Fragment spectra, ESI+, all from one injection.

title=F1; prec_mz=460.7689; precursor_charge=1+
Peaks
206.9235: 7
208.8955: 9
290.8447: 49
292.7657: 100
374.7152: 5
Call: Reads as inorganic or metal-containing ion. (p = 0.65). Retention 698 s. CE 35.

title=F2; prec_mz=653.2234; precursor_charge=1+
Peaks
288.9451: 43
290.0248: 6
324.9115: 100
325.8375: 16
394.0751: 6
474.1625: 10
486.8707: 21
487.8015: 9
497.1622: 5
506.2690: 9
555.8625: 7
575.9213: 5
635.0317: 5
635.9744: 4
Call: Ranked ion formulas (unconfirmed): C25H42N4O12PS+ 0.16. Retention 723 s. CE 35.

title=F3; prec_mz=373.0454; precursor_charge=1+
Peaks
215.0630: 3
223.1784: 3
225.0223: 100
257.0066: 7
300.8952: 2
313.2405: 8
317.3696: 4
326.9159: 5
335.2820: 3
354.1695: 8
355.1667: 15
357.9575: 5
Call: Ranked ion formulas (unconfirmed): C12H13N4O8S+ 0.10. Retention 710 s. CE 35.

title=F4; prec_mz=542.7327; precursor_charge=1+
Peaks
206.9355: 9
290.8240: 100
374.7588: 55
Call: Reads as inorganic or metal-containing ion. A better scan would help confirm this. (p = 0.76). Retention 690 s. CE 35.

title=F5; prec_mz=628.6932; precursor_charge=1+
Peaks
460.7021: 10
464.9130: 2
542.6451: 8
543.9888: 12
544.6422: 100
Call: Reads as inorganic or metal-containing ion. (p = 0.65). Retention 688 s. CE 35.

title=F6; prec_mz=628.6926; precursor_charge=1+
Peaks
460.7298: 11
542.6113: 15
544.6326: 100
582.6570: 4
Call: Reads as inorganic or metal-containing ion. (p = 0.65). Retention 684 s. CE 35.

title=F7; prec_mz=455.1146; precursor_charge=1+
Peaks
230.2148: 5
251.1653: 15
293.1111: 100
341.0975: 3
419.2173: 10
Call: Ranked ion formulas (unconfirmed): C16H27N2O9S2+ 0.17. Retention 735 s. CE 35.

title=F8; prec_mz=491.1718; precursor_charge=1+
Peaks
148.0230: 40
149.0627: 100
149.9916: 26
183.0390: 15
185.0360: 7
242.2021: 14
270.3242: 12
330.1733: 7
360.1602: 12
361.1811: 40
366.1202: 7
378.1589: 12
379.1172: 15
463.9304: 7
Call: Ranked ion formulas (unconfirmed): C24H26F3N4O2S+ 0.28. Retention 728 s. CE 35.

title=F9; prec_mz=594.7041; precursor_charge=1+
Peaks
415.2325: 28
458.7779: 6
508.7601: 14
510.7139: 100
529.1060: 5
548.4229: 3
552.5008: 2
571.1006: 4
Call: Reads as inorganic or metal-containing ion. (p = 0.65). Retention 682 s. CE 35.

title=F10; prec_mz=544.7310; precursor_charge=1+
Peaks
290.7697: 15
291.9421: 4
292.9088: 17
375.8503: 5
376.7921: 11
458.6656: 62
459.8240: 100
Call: Reads as inorganic or metal-containing ion. (p = 0.65). Retention 693 s. CE 35.

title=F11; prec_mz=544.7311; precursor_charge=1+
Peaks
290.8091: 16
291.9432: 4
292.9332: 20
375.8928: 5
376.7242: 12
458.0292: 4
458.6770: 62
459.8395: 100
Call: Reads as inorganic or metal-containing ion. (p = 0.65). Retention 691 s. CE 35.

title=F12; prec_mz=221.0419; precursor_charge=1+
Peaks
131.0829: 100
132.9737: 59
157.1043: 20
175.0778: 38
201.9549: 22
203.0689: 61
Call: Ion formula probably C6H14KO6+. This ion alone may not settle the call. Much of the strong signal is not assigned to this ion. Retention 729 s. CE 35.

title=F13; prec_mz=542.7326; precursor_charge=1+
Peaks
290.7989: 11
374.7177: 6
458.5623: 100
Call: Reads as inorganic or metal-containing ion. A better scan would help confirm this. (p = 0.78). Retention 692 s. CE 35.

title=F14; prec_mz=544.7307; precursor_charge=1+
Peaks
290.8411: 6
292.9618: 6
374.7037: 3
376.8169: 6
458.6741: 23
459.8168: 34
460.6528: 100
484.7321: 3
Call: Reads as inorganic or metal-containing ion. (p = 0.65). Retention 670 s. CE 35.

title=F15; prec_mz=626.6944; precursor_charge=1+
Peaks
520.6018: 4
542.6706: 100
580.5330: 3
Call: Reads as inorganic or metal-containing ion. (p = 0.65). Retention 673 s. CE 35.

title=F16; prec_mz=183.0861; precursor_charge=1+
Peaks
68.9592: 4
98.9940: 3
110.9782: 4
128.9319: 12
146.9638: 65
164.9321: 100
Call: Ion formula probably C6H15O6+. Much of the strong signal is not assigned to this ion. Retention 731 s. CE 35.

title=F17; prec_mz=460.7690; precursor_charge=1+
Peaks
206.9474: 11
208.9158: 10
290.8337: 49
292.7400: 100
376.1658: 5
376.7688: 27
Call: Reads as inorganic or metal-containing ion. (p = 0.80). Retention 696 s. CE 35.

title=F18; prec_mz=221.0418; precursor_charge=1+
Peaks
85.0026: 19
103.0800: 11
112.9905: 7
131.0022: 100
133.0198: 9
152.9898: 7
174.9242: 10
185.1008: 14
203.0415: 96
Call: Ion formula probably C6H14KO6+. This ion alone may not settle the call. Much of the strong signal is not assigned to this ion. Retention 731 s. CE 35.

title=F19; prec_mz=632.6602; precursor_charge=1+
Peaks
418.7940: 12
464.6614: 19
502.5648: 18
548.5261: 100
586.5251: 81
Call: Reads as inorganic or metal-containing ion. (p = 0.65). Retention 682 s. CE 35.

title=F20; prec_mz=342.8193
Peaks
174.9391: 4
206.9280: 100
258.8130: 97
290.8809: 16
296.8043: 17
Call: Reads as inorganic or metal-containing ion. (p = 0.65). Retention 680 s. CE 35.

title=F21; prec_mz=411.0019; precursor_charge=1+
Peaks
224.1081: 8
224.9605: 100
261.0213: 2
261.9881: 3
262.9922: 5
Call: Reads as inorganic or metal-containing ion. (p = 0.65). Retention 707 s. CE 35.

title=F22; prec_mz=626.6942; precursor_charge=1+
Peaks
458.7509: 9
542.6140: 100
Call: Reads as inorganic or metal-containing ion. (p = 0.65). Retention 695 s. CE 35.

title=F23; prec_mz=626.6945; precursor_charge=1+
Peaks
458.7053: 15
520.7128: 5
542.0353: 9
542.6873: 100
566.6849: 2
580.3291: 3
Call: Reads as inorganic or metal-containing ion. (p = 0.65). Retention 671 s. CE 35.

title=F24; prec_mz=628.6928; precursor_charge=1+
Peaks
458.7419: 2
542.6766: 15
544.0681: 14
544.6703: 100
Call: Reads as inorganic or metal-containing ion. (p = 0.65). Retention 686 s. CE 35.

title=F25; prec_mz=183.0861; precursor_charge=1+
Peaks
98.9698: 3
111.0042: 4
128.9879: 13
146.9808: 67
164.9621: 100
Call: Ion formula probably C6H15O6+. A better scan would help confirm this. Much of the strong signal is not assigned to this ion. Retention 730 s. CE 35.

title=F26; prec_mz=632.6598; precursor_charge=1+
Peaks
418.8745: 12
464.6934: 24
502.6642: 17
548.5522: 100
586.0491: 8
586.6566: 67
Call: Reads as inorganic or metal-containing ion. (p = 0.65). Retention 685 s. CE 35.

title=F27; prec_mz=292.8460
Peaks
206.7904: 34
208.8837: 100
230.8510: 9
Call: Reads as inorganic or metal-containing ion. (p = 0.65). Retention 701 s. CE 35.

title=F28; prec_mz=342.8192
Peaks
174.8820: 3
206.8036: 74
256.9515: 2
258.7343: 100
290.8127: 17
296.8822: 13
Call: Reads as inorganic or metal-containing ion. (p = 0.65). Retention 678 s. CE 35.

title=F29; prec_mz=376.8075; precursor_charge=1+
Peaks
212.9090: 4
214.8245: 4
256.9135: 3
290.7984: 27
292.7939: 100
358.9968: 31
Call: Reads as inorganic or metal-containing ion. (p = 0.65). Retention 675 s. CE 35.

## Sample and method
Listed for the study as a whole: Petroselinum crispum, blank sample
Acquired on: LTQ-FT (Thermo Fisher Scientific)
Run details: organism: Petroselinum crispum; treatment: cultivation shelf grown, 15N labeled; cultivar: Paramount; tissue: shoot
Project: LC-MS analysis of parsley
